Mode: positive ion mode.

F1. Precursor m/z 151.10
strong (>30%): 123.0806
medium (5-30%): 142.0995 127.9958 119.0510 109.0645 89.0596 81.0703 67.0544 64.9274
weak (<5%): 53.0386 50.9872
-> Fragments with one fitting formula: 123.0806 C8H11O+, 109.0645 C7H9O+, 81.0703 C6H9+. No formula scored well. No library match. Observed at 3.8 min.

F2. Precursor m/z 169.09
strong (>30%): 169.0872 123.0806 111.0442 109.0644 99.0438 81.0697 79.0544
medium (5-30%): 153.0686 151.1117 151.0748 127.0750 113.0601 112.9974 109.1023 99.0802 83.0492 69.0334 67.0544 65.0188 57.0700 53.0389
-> No formula scored well. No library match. Observed at 3.9 min.

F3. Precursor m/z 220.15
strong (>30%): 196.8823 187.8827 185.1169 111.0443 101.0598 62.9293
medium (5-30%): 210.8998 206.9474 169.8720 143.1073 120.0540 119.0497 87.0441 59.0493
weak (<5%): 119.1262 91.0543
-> Fragments with one fitting formula: 59.0493 C3H7O+. No formula scored well. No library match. Observed at 3.9 min.

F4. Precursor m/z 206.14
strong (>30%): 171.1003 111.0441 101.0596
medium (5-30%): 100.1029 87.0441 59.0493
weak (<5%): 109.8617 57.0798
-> Fragments with one fitting formula: 101.0596 C5H9O2+, 87.0441 C4H7O2+, 59.0493 C3H7O+. No formula scored well. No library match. Observed at 4.0 min.

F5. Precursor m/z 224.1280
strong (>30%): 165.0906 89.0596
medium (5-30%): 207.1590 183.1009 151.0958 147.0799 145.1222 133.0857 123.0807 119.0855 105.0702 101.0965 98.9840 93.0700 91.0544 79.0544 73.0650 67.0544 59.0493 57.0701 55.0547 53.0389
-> Fragments with one fitting formula: 145.1222 C8H17O2+, 123.0807 C8H11O+, 119.0855 C9H11+, 105.0702 C8H9+, 101.0965 C6H13O+, 93.0700 C7H9+, 91.0544 C7H7+, 89.0596 C4H9O2+, 79.0544 C6H7+, 73.0650 C4H9O+, 67.0544 C5H7+, 59.0493 C3H7O+, 57.0701 C4H9+, 55.0547 C4H7+, 53.0389 C4H5+. Possible markers: 91.0544 (benzyl or tropylium), 89.0596 (polyethylene glycol unit). No formula scored well. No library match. Observed at 3.9 min.

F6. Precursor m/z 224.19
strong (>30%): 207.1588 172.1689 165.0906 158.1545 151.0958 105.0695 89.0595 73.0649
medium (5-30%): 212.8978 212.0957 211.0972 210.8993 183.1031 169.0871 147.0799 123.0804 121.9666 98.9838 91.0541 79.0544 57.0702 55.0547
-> Fragments with one fitting formula: 158.1545 C9H20NO+. No formula scored well. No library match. Observed at 3.9 min.

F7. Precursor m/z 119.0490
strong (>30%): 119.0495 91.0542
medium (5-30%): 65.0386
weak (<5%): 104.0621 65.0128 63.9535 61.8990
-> Fragments with one fitting formula: 91.0542 C7H7+, 65.0386 C5H5+. Possible markers: 91.0542 (benzyl or tropylium). No formula scored well. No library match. Observed at 3.9 min.

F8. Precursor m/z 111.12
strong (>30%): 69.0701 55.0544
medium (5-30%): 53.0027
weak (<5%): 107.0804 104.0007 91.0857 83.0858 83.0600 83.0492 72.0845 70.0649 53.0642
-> No formula scored well. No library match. Observed at 3.8 min.

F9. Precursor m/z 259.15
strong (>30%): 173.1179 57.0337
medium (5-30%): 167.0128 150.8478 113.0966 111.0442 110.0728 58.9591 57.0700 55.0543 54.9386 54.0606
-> Fragments with one fitting formula: 57.0700 C4H9+, 57.0337 C3H5O+, 55.0543 C4H7+. No formula scored well. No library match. Observed at 3.9 min.

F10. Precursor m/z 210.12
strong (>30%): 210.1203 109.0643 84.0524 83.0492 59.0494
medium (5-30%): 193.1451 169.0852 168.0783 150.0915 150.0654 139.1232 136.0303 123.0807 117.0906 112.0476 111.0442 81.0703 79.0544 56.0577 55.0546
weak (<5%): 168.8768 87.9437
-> Fragments with one fitting formula: 139.1232 C8H15N2+, 117.0906 C6H13O2+, 83.0492 C5H7O+, 81.0703 C6H9+, 59.0494 C3H7O+, 55.0546 C4H7+. No formula scored well. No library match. Observed at 3.9 min.

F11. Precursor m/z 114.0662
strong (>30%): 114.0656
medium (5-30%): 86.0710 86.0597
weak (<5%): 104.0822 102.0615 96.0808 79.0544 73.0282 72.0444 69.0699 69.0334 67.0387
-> Fragments with one fitting formula: 86.0710 C3H8N3+, 86.0597 C4H8NO+, 73.0282 C3H5O2+, 72.0444 C3H6NO+, 69.0699 C5H9+, 69.0334 C4H5O+. No formula scored well. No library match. Observed at 3.9 min.

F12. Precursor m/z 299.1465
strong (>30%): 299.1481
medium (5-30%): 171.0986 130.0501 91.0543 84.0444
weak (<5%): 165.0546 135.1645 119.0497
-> Fragments with one fitting formula: 91.0543 C7H7+, 84.0444 C4H6NO+. Possible markers: 91.0543 (benzyl or tropylium), 84.0444 (glutamate or glutamine fragment). No formula scored well. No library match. Observed at 3.9 min.

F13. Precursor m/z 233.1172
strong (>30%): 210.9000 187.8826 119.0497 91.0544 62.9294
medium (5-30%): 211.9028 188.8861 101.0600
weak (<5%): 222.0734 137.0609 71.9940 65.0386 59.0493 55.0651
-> Fragments with one fitting formula: 101.0600 C5H9O2+, 91.0544 C7H7+. Possible markers: 91.0544 (benzyl or tropylium). No formula scored well. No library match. Observed at 3.9 min.

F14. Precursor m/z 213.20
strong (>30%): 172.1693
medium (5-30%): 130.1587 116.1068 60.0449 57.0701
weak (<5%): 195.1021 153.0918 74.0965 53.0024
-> No formula scored well. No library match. Observed at 3.8 min.

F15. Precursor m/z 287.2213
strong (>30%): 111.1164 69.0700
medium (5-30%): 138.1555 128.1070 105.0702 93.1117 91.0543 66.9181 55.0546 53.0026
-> Fragments with one fitting formula: 111.1164 C8H15+, 69.0700 C5H9+, 55.0546 C4H7+. No formula scored well. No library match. Observed at 3.9 min.

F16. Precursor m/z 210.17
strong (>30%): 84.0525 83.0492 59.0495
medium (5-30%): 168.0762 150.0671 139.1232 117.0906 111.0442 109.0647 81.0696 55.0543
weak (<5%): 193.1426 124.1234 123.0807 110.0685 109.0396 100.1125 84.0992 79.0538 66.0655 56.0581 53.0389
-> Fragments with one fitting formula: 139.1232 C8H15N2+. No formula scored well. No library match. Observed at 3.8 min.

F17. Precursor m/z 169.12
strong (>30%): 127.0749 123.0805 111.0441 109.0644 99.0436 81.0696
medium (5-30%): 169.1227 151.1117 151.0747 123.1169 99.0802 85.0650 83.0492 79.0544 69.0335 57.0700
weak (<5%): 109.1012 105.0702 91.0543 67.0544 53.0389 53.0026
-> Fragments with one fitting formula: 123.0805 C8H11O+, 99.0802 C6H11O+, 99.0436 C5H7O2+, 57.0700 C4H9+. No formula scored well. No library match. Observed at 3.9 min.

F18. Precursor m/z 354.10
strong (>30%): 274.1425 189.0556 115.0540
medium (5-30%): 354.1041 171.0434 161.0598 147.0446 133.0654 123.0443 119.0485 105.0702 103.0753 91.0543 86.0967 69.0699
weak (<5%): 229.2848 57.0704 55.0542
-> Fragments with one fitting formula: 123.0443 C7H7O2+, 115.0540 C9H7+, 105.0702 C8H9+, 103.0753 C5H11O2+, 91.0543 C7H7+, 86.0967 C5H12N+, 69.0699 C5H9+. Possible markers: 86.0967 (leucine or isoleucine immonium). No formula scored well. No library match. Observed at 4.0 min.

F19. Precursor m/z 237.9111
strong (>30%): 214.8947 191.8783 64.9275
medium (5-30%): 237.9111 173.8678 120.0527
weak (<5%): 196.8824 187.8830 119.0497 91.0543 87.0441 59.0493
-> Likely inorganic or metal-containing ion. Observed at 3.9 min.

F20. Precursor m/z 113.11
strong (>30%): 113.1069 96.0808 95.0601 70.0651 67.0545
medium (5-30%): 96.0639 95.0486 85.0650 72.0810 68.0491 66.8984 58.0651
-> No formula scored well. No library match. Observed at 3.9 min.

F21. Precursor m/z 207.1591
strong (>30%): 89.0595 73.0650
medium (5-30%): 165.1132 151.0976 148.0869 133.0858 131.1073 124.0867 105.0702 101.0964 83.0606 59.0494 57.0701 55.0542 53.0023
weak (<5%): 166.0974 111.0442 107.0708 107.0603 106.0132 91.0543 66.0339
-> Fragments with one fitting formula: 165.1132 C8H13N4+, 151.0976 C7H11N4+, 148.0869 C8H10N3+, 133.0858 C6H13O3+, 124.0867 C6H10N3+, 101.0964 C6H13O+, 89.0595 C4H9O2+, 83.0606 C4H7N2+, 73.0650 C4H9O+, 59.0494 C3H7O+, 57.0701 C4H9+. Possible markers: 89.0595 (polyethylene glycol unit). No formula scored well. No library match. Observed at 4.0 min.

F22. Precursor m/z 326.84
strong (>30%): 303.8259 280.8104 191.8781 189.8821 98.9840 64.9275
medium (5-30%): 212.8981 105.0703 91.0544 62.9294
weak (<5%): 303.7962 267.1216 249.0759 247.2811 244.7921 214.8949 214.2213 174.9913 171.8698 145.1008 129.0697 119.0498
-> Likely inorganic or metal-containing ion. Observed at 3.8 min.

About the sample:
Source: Homo sapiens
MS platform: Q Exactive
Preparation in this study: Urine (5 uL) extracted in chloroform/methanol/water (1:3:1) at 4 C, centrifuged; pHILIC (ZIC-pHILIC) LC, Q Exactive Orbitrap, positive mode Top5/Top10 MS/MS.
Extract: chloroform/methanol/water (1:3:1)
Material: urine
Clinical group: resistant hypertension patients
Smoking: NonSmoker
Method: pHILIC, Q Exactive, positive mode MS/MS
Project: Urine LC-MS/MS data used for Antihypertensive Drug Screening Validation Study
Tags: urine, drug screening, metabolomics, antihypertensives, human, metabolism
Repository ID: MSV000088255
